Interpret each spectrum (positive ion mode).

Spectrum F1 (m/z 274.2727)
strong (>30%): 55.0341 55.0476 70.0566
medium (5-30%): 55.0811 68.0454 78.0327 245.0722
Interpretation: The ion is C16H36NO2+. This scan alone may not settle the call. Some main peaks are unassigned, so the spectrum may be mixed. Observed at 119 s.

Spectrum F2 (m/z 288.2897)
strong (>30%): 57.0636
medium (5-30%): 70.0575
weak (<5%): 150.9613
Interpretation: Best ion formula, uncertain: C17H38NO2+. Some main peaks are unassigned, so the spectrum may be mixed. Observed at 121 s.

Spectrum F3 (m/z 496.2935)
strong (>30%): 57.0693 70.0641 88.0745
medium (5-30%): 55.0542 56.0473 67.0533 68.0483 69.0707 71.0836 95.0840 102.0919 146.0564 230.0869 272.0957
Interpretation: Best ion formula, uncertain: C28H44NNaO3P+. This ion alone may not settle the call. (p = 0.78). Observed at 179 s.
Fragment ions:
  m/z 70.0641 C4H8N+
  m/z 69.0707 C5H9+
  m/z 67.0533 C5H7+
  m/z 57.0693 C4H9+
  m/z 55.0542 C4H7+

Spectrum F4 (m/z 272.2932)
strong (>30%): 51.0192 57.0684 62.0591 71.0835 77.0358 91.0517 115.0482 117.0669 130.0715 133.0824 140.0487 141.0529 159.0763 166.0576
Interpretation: Best ion formula, uncertain: C17H38NO+. This scan alone may not settle the call. Some main peaks are unassigned, so the spectrum may be mixed. Observed at 140 s.

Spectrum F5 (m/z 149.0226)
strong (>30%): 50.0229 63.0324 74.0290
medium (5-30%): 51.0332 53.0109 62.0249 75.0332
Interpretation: Best ion formula, uncertain: C8H5O3+. Some main peaks are unassigned, so the spectrum may be mixed. Observed at 125 s.

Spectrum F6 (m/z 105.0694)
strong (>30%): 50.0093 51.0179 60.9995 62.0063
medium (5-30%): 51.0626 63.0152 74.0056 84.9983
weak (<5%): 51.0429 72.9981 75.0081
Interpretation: The ion is C8H9+. Some main peaks are unassigned, so the spectrum may be mixed. Observed at 117 s.

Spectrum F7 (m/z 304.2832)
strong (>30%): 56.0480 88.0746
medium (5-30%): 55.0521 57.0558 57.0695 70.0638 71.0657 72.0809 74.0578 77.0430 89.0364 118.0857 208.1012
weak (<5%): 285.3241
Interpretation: Ion C17H38NO3+, likely [M+H]+ of C17H37NO3; structure open. (p = 0.74). Observed at 127 s.
Fragment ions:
  m/z 118.0857 C5H12NO2+ (C12H26O lost)
  m/z 88.0746 C4H10NO+
  m/z 72.0809 C4H10N+
  m/z 70.0638 C4H8N+
  m/z 57.0695 C4H9+
  m/z 56.0480 C3H6N+
Structure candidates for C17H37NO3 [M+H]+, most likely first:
  0.12 N,N-bis(2-hydroxyethyl)tridecan-1-amine oxide, CCCCCCCCCCCCC[N+]([O-])(CCO)CCO
  0.03 CCCCCCCCCCCC[N+]([O-])(CCO)CCCO (in silico)
  0.85 other

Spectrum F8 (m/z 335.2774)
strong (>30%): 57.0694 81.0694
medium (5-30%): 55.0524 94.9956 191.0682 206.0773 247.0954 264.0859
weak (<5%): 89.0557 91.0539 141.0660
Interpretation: Best ion formula, uncertain: C18H39O5+. (p = 0.65). Observed at 146 s.
Fragment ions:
  m/z 94.9956 CH3O5+
  m/z 81.0694 C6H9+
  m/z 57.0694 C4H9+
  m/z 55.0524 C4H7+
Structure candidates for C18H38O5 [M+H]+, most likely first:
  0.14 2-[2-[2-(2-decoxyethoxy)ethoxy]ethoxy]ethanol, CCCCCCCCCCOCCOCCOCCOCCO
  0.86 other

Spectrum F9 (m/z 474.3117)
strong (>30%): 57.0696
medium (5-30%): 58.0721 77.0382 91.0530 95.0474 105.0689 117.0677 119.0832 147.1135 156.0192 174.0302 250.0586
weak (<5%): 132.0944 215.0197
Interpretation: Best ion formula, uncertain: C28H45NO3P+. Class: Benzene and substituted derivatives. (p = 0.79). Observed at 177 s.
Fragment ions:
  m/z 174.0302 C6H9NO3P+
  m/z 105.0689 C8H9+
  m/z 91.0530 C7H7+
  m/z 77.0382 C6H5+
  m/z 57.0696 C4H9+
Structure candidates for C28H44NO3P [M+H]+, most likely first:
  0.15 CC(C)(C)c1ccc(OP(N)(=O)Oc2ccc(C(C)(C)C)cc2C(C)(C)C)c(C(C)(C)C)c1 (in silico)
  0.85 other

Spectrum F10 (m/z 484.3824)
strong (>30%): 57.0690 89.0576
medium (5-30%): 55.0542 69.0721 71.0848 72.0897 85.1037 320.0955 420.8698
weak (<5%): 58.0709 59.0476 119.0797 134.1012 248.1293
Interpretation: Ion C24H54NO8+, likely [M+NH4]+ of C24H50O8; structure open. This scan alone may not settle the call. (p = 0.89). Observed at 143 s.
Fragment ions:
  m/z 71.0848 C5H11+
  m/z 57.0690 C4H9+
  m/z 55.0542 C4H7+
Structure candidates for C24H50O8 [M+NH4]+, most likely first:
  0.39 CCCCCCCCCCOCCOCCOCCOCCOCCOCCOCCO
  0.61 other

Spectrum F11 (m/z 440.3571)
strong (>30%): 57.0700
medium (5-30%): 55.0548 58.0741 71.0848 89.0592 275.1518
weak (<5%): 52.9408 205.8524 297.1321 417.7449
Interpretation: Ion C22H50NO7+, likely [M+NH4]+ of C22H46O7; structure open. (p = 0.83). Observed at 144 s.
Fragment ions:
  m/z 89.0592 C4H9O2+
  m/z 71.0848 C5H11+
  m/z 57.0700 C4H9+
  m/z 55.0548 C4H7+
Structure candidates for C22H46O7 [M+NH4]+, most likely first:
  0.50 CCCCCCCCCCOCCOCCOCCOCCOCCOCCO
  0.50 other

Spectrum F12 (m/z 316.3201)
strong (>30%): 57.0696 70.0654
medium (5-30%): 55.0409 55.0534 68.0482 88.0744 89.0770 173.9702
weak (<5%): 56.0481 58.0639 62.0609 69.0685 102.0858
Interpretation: [M+H]+ of C19H41NO2; a weak lead is 2-[2-hydroxyethyl(pentadecyl)amino]ethanol, CCCCCCCCCCCCCCCN(CCO)CCO or something close to it. (p = 0.56). Observed at 143 s.
Fragment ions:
  m/z 88.0744 C4H10NO+
  m/z 70.0654 C4H8N+
  m/z 68.0482 C4H6N+
  m/z 58.0639 C3H8N+
  m/z 57.0696 C4H9+
  m/z 55.0534 C4H7+
Structure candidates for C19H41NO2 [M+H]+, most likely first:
  0.56 2-[2-hydroxyethyl(pentadecyl)amino]ethanol, CCCCCCCCCCCCCCCN(CCO)CCO
  0.44 other

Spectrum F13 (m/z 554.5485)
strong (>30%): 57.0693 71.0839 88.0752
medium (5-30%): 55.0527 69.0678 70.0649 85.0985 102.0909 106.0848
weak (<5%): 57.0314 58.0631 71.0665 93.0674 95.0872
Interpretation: Best ion formula, uncertain: C35H72NO3+. (p = 0.88). Observed at 176 s.
Fragment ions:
  m/z 71.0839 C5H11+
  m/z 57.0693 C4H9+
  m/z 55.0527 C4H7+

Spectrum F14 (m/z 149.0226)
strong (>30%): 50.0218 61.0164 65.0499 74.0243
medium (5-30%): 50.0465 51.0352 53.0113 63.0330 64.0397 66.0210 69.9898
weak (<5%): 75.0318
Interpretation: Best ion formula, uncertain: C8H5O3+. Some main peaks are unassigned, so the spectrum may be mixed. Observed at 153 s.

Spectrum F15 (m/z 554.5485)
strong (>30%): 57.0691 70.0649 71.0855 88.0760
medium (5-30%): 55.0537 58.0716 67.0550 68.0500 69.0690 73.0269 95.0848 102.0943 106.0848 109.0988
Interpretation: Best ion formula, uncertain: C35H72NO3+. (p = 0.88). Observed at 136 s.
Fragment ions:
  m/z 95.0848 C7H11+
  m/z 73.0269 C3H5O2+
  m/z 71.0855 C5H11+
  m/z 69.0690 C5H9+
  m/z 67.0550 C5H7+
  m/z 57.0691 C4H9+
  m/z 55.0537 C4H7+

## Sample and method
Species: Antarctic bacteria
MS platform: Agilent QTOF
Treatment: sodium nitroprusside (SNP)
Medium: ISP4
Data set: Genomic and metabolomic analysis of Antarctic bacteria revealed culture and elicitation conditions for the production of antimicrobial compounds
Keywords: Metabolome, Antarctic, Bacteria
